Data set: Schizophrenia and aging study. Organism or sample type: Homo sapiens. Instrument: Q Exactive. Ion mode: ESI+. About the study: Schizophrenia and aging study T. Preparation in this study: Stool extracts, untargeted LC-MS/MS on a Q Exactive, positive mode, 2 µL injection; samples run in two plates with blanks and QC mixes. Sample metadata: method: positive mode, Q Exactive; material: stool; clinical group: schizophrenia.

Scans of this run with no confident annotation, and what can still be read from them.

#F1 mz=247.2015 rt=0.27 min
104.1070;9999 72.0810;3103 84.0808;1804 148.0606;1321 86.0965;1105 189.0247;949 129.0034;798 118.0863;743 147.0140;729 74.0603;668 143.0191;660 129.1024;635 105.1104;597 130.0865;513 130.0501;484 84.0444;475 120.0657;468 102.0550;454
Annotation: Low-mass fragments fit 130.0865 C6H12NO2+, 129.1024 C6H13N2O+, 118.0863 C5H12NO2+, 104.1070 C5H14NO+, 86.0965 C5H12N+, 84.0808 C5H10N+, 74.0603 C3H8NO+, 72.0810 C4H10N+. Often a marker: 104.1070 (choline), 84.0808 (lysine or pipecolate immonium); isomers are possible. Ranked ion formulas (unconfirmed): C12H27N2O3+ (score 0.26, explains 67%).

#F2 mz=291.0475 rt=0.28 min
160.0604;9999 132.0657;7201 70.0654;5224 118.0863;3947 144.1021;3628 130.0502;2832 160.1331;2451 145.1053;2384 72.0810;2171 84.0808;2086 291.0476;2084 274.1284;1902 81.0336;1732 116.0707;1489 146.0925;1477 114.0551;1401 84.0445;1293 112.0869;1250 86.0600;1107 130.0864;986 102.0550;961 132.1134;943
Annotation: Low-mass fragments fit 160.0604 C6H10NO4+, 132.0657 C5H10NO3+, 130.0864 C6H12NO2+, 130.0502 C5H8NO3+, 116.0707 C5H10NO2+, 114.0551 C5H8NO2+, 112.0869 C5H10N3+, 102.0550 C4H8NO2+, 86.0600 C4H8NO+, 84.0808 C5H10N+, 84.0445 C4H6NO+, 81.0336 C5H5O+, 72.0810 C4H10N+, 70.0654 C4H8N+. Often a marker: 84.0808 (lysine or pipecolate immonium), 70.0654 (proline immonium); isomers are possible.

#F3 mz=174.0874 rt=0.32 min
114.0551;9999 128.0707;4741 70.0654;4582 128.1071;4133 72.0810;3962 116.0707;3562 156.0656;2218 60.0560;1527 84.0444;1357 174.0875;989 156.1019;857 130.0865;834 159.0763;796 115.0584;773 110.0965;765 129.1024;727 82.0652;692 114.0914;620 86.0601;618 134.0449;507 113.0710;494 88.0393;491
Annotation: C6H12N3O3+; most likely C6H11N3O3 as [M+H]+. No structure assigned.
Possible structures for C6H11N3O3 [M+H]+ (probability): 15% 2-oxoarginine, N=C(N)NCCCC(=O)C(=O)O | 85% other
Peaks: 174.0875 C6H12N3O3+ (precursor) | 116.0707 C5H10NO2+ (CH2N2O lost) | 114.0551 C5H8NO2+ (CH4N2O lost) | 113.0710 C5H9N2O+ (CH3NO2 lost) | 88.0393 C3H6NO2+ (C3H6N2O lost) | 86.0601 C4H8NO+ (C2H4N2O2 lost) | 84.0444 C4H6NO+ (C2H6N2O2 lost) | 82.0652 C5H8N+ (CH4N2O3 lost) | 72.0810 C4H10N+ (C2H2N2O3 lost) | 70.0654 C4H8N+ (C2H4N2O3 lost)

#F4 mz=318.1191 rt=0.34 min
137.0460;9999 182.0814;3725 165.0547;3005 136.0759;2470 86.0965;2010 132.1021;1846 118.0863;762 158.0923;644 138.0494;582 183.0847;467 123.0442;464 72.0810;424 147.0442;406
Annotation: Low-mass fragments fit 158.0923 C6H12N3O2+, 137.0460 C5H5N4O+, 136.0759 C8H10NO+, 132.1021 C6H14NO2+, 118.0863 C5H12NO2+, 86.0965 C5H12N+. Often a marker: 136.0759 (tyrosine immonium), 86.0965 (leucine or isoleucine immonium); isomers are possible.

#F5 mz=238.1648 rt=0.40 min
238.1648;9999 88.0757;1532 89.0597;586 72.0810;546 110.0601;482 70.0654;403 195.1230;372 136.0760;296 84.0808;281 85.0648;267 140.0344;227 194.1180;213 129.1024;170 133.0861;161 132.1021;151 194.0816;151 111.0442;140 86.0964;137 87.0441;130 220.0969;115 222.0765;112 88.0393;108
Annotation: Best ion formula, uncertain: C10H24NO5+.
Peaks: 238.1648 C10H24NO5+ (precursor) | 195.1230 C8H19O5+ (C2H5N lost) | 136.0760 C8H10NO+ (C2H14O4 lost) | 133.0861 C6H13O3+ (C4H11NO2 lost) | 132.1021 C6H14NO2+ (C4H10O3 lost) | 111.0442 C6H7O2+ (C4H17NO3 lost) | 110.0601 C6H8NO+ (C4H16O4 lost) | 89.0597 C4H9O2+ (C6H15NO3 lost) | 88.0757 C4H10NO+ (C6H14O4 lost) | 88.0393 C3H6NO2+ (C7H18O3 lost) | 87.0441 C4H7O2+ (C6H17NO3 lost) | 86.0964 C5H12N+ (C5H12O5 lost) | 85.0648 C5H9O+ (C5H15NO4 lost) | 84.0808 C5H10N+ (C5H14O5 lost) | 72.0810 C4H10N+ (C6H14O5 lost) | 70.0654 C4H8N+ (C6H16O5 lost)

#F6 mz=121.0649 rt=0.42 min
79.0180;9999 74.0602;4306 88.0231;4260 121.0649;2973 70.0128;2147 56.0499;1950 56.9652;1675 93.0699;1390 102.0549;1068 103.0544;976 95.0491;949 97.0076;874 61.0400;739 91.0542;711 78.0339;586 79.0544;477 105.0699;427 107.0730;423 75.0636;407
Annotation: Ion formula C8H9O+; adduct and structure open. Some main peaks are unassigned, so the spectrum may be mixed.

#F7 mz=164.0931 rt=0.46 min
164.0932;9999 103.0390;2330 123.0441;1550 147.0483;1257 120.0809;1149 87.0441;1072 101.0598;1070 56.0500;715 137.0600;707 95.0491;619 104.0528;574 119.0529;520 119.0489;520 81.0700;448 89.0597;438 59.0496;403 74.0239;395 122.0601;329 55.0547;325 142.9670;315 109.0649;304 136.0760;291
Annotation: Low-mass fragments fit 136.0760 C8H10NO+, 122.0601 C7H8NO+, 120.0809 C8H10N+, 119.0489 C8H7O+, 109.0649 C7H9O+, 103.0390 C4H7O3+, 101.0598 C5H9O2+, 95.0491 C6H7O+, 89.0597 C4H9O2+, 87.0441 C4H7O2+, 74.0239 C2H4NO2+, 59.0496 C3H7O+, 55.0547 C4H7+. Often a marker: 120.0809 (phenylalanine immonium), 89.0597 (polyethylene glycol unit); isomers are possible.

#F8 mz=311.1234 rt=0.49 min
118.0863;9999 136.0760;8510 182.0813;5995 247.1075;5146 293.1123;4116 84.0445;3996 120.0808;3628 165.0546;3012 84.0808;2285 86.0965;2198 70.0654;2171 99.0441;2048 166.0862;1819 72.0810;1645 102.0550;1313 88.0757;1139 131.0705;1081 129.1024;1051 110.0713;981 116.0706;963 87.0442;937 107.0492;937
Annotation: Tentatively alpha-Glutamyl-Tyrosine, NC(CCC(=O)O)C(=O)NC(Cc1ccc(O)cc1)C(=O)O or a related isomer (C14H18N2O6, [M+H]+).
Possible structures for C14H18N2O6 [M+H]+ (probability): 70% alpha-Glutamyl-Tyrosine, NC(CCC(=O)O)C(=O)NC(Cc1ccc(O)cc1)C(=O)O | 30% other
Peaks: 247.1075 C13H15N2O3+ (CH2O2 + H2O lost) | 182.0813 C9H12NO3+ (C5H7NO3 lost) | 166.0862 C9H12NO2+ (C5H7NO4 lost) | 165.0546 C9H9O3+ (C5H10N2O3 lost) | 136.0760 C8H10NO+ (C6H9NO5 lost) | 131.0705 C6H11O3+ (C8H8N2O3 lost) | 129.1024 C6H13N2O+ (C8H6O5 lost) | 120.0808 C8H10N+ (C6H9NO6 lost) | 118.0863 C5H12NO2+ (C9H7NO4 lost) | 116.0706 C5H10NO2+ (C9H9NO4 lost) | 107.0492 C7H7O+ | 102.0550 C4H8NO2+ | 99.0441 C5H7O2+ | 88.0757 C4H10NO+ | 87.0442 C4H7O2+ | 86.0965 C5H12N+ | 84.0808 C5H10N+ | 84.0445 C4H6NO+ | 72.0810 C4H10N+ | 70.0654 C4H8N+

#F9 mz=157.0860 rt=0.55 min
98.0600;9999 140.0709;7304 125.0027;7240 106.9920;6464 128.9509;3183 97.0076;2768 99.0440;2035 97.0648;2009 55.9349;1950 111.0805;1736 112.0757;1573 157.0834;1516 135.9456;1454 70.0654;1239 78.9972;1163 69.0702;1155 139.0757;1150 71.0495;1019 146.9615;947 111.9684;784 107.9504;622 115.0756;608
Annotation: Mass differences fit H2O to 139.0757, CH2O2 to 111.0805, C2H4O2 to 97.0648. Low-mass fragments fit 139.0757 C8H11O2+, 115.0756 C6H11O2+, 112.0757 C6H10NO+, 111.0805 C7H11O+, 99.0440 C5H7O2+, 98.0600 C5H8NO+, 97.0648 C6H9O+, 71.0495 C4H7O+, 69.0702 C5H9+.

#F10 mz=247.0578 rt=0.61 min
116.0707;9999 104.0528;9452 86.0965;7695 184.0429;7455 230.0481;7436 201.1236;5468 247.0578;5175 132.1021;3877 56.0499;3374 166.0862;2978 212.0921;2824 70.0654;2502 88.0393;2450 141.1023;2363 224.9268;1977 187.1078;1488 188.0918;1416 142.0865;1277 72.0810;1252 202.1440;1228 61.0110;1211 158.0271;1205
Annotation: Low-mass fragments fit 142.0865 C7H12NO2+, 116.0707 C5H10NO2+, 88.0393 C3H6NO2+, 86.0965 C5H12N+, 72.0810 C4H10N+, 70.0654 C4H8N+, 56.0499 C3H6N+. Often a marker: 86.0965 (leucine or isoleucine immonium), 70.0654 (proline immonium); isomers are possible.

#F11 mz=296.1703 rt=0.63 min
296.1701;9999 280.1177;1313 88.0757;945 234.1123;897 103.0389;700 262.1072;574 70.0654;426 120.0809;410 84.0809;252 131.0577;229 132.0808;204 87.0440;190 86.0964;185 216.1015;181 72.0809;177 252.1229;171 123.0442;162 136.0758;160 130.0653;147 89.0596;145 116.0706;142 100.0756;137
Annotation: Ion formula C12H26NO7+; adduct and structure open. A better scan would help confirm this.
Peaks: 296.1701 C12H26NO7+ (precursor) | 123.0442 C7H7O2+ (C5H19NO5 lost) | 103.0389 C4H7O3+ (C8H19NO4 lost) | 89.0596 C4H9O2+ | 87.0440 C4H7O2+

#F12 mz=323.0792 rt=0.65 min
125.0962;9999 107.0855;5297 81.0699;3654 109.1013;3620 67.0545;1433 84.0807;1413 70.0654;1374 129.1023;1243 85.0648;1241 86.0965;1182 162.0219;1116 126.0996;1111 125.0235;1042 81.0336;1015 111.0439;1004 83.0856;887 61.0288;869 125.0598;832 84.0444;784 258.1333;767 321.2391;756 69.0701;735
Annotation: Low-mass fragments fit 125.0962 C8H13O+, 125.0598 C7H9O2+, 125.0235 C6H5O3+, 111.0439 C6H7O2+, 109.1013 C8H13+, 107.0855 C8H11+, 86.0965 C5H12N+, 85.0648 C5H9O+, 84.0807 C5H10N+, 84.0444 C4H6NO+, 83.0856 C6H11+, 81.0699 C6H9+, 81.0336 C5H5O+, 70.0654 C4H8N+, 69.0701 C5H9+, 67.0545 C5H7+, 61.0288 C2H5O2+. Ranked ion formulas (unconfirmed): C15H16ClN2O4+ (score 0.39, explains 88%).

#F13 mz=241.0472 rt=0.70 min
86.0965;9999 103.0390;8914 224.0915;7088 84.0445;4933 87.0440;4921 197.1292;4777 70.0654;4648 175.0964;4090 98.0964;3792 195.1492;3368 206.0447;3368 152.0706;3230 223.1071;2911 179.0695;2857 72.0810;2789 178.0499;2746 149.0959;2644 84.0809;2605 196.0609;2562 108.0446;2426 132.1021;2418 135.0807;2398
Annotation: Low-mass fragments fit 152.0706 C8H10NO2+, 108.0446 C6H6NO+, 103.0390 C4H7O3+, 87.0440 C4H7O2+, 86.0965 C5H12N+, 84.0809 C5H10N+, 84.0445 C4H6NO+, 72.0810 C4H10N+, 70.0654 C4H8N+. Often a marker: 86.0965 (leucine or isoleucine immonium), 84.0809 (lysine or pipecolate immonium), 84.0445 (glutamate or glutamine fragment); isomers are possible.

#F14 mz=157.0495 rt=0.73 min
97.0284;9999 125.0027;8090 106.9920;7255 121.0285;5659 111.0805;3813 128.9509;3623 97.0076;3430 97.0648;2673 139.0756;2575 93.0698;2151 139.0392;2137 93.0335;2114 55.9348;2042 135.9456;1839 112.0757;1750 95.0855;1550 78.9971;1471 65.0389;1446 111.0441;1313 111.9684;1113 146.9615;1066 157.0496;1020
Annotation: C7H9O4+; most likely C7H8O4 as [M+H]+. No structure assigned. Some main peaks are unassigned, so the spectrum may be mixed.

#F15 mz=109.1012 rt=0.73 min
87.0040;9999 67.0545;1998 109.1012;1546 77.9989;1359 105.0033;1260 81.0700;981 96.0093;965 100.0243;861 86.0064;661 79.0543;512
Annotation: Ion formula C8H13+; adduct and structure open. May be an in-source fragment. Some main peaks are unassigned, so the spectrum may be mixed.

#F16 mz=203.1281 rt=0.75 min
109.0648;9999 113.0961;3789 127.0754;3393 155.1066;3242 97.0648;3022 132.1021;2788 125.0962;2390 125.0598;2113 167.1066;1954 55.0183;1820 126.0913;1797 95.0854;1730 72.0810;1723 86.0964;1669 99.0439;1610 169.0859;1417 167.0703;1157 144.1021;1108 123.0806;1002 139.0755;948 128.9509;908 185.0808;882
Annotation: Mass differences fit 2 H2O to 167.1066. Low-mass fragments fit 155.1066 C9H15O2+, 144.1021 C7H14NO2+, 132.1021 C6H14NO2+, 127.0754 C7H11O2+, 126.0913 C7H12NO+, 125.0962 C8H13O+, 113.0961 C7H13O+, 99.0439 C5H7O2+, 97.0648 C6H9O+, 95.0854 C7H11+, 86.0964 C5H12N+, 72.0810 C4H10N+, 55.0183 C3H3O+. Often a marker: 86.0964 (leucine or isoleucine immonium); isomers are possible.

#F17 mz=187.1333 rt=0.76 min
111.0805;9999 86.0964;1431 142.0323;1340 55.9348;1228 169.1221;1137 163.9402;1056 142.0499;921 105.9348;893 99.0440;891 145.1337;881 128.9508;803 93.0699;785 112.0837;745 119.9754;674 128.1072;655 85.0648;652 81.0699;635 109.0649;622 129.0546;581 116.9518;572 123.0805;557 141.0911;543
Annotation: Mass differences fit H2O to 169.1221. Low-mass fragments fit 169.1221 C10H17O2+, 145.1337 C7H17N2O+, 141.0911 C8H13O2+, 129.0546 C6H9O3+, 128.1072 C7H14NO+, 111.0805 C7H11O+, 99.0440 C5H7O2+, 85.0648 C5H9O+, 81.0699 C6H9+.

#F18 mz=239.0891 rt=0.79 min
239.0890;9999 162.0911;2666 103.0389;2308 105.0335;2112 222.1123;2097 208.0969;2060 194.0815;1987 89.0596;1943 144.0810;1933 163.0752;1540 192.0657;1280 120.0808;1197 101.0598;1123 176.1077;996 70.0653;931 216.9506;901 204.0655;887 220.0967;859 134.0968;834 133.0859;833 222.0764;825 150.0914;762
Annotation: Low-mass fragments fit 162.0911 C10H12NO+, 144.0810 C10H10N+, 134.0968 C9H12N+, 133.0859 C6H13O3+, 120.0808 C8H10N+, 103.0389 C4H7O3+, 101.0598 C5H9O2+, 89.0596 C4H9O2+, 70.0653 C4H8N+. Often a marker: 133.0859 (polyethylene glycol unit), 120.0808 (phenylalanine immonium), 89.0596 (polyethylene glycol unit); isomers are possible.

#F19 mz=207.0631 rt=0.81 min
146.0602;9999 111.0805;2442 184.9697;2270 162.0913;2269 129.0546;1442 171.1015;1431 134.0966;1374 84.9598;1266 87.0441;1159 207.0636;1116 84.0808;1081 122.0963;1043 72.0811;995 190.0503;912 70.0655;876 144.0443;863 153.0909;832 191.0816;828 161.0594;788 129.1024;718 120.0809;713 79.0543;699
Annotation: Low-mass fragments fit 129.0546 C6H9O3+, 111.0805 C7H11O+, 87.0441 C4H7O2+, 79.0543 C6H7+, 72.0811 C4H10N+, 70.0655 C4H8N+.

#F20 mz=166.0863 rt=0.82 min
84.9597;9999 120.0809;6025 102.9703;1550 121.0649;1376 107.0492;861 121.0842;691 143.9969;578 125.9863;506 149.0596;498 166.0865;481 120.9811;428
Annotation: Likely Phenylalanine, NC(Cc1ccccc1)C(=O)O (C9H11NO2, [M+H]+). Some main peaks are unassigned, so the spectrum may be mixed.

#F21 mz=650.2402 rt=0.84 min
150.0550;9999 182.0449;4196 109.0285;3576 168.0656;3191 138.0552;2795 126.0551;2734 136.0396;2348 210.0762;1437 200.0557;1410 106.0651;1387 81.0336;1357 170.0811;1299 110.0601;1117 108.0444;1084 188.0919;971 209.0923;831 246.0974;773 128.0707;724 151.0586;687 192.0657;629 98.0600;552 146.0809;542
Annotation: Low-mass fragments fit 170.0811 C8H12NO3+, 168.0656 C8H10NO3+, 146.0809 C6H12NO3+, 138.0552 C7H8NO2+, 128.0707 C6H10NO2+, 126.0551 C6H8NO2+, 110.0601 C6H8NO+, 109.0285 C6H5O2+, 108.0444 C6H6NO+, 106.0651 C7H8N+, 98.0600 C5H8NO+, 81.0336 C5H5O+. Ranked ion formulas (unconfirmed): C26H40N3O16+ (score 0.31, explains 100%).

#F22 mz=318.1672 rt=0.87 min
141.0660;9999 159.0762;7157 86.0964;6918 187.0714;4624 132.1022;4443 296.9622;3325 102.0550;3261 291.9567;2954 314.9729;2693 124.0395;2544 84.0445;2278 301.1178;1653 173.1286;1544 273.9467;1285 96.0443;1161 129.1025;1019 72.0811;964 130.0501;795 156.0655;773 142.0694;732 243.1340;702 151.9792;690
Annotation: Tentatively Gly-Glu-Leu, CC(C)CC(NC(=O)C(CCC(=O)O)NC(=O)CN)C(=O)O or a related isomer (C13H23N3O6, [M+H]+).
Possible structures for C13H23N3O6 [M+H]+ (probability): 33% Gly-Glu-Leu, CC(C)CC(NC(=O)C(CCC(=O)O)NC(=O)CN)C(=O)O | 9% Gly-Glu-Ile, CCC(C)C(NC(=O)C(CCC(=O)O)NC(=O)CN)C(=O)O | 58% other
Peaks: 243.1340 C11H19N2O4+ (C2H5NO2 lost) | 187.0714 C7H11N2O4+ (C6H13NO2 lost) | 173.1286 C8H17N2O2+ (C5H7NO4 lost) | 159.0762 C6H11N2O3+ (C7H13NO3 lost) | 156.0655 C7H10NO3+ (C6H14N2O3 lost) | 141.0660 C6H9N2O2+ (C7H15NO4 lost) | 132.1022 C6H14NO2+ (C7H10N2O4 lost) | 130.0501 C5H8NO3+ (C8H16N2O3 lost) | 129.1025 C6H13N2O+ (C7H11NO5 lost) | 124.0395 C6H6NO2+ (C7H18N2O4 lost) | 102.0550 C4H8NO2+ | 96.0443 C5H6NO+ | 86.0964 C5H12N+ | 84.0445 C4H6NO+ | 72.0811 C4H10N+
